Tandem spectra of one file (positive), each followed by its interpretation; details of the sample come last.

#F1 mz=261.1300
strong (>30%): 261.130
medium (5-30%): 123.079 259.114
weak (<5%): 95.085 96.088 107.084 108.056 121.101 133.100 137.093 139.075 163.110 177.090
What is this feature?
Ion formula probably C19H17O+. A better scan would help confirm this. tR 694 s.

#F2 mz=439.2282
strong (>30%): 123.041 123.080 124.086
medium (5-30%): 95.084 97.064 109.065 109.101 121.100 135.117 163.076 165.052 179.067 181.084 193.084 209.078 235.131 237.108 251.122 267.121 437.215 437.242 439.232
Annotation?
Low-mass fragments fit 135.117 C10H15+. Tentative formulas, best first: C21H36NaO8+ (score 0.09, explains 95%). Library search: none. tR 696 s.

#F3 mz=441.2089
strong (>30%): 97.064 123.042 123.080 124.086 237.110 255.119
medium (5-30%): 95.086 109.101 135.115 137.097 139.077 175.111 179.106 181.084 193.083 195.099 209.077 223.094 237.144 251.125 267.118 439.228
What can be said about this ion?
Low-mass fragments fit 95.086 C7H11+. Formula: undetermined. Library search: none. tR 698 s.

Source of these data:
Source: Homo sapiens
MS platform: maXis
Preparation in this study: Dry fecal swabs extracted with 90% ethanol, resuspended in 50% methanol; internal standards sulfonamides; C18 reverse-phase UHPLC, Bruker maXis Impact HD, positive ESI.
Sample: method: C18 RP-UHPLC, positive ESI, Bruker maXis Impact HD; material: feces (swab extract); extract: 90% ethanol, resuspended in 50% methanol
Title: feeding study
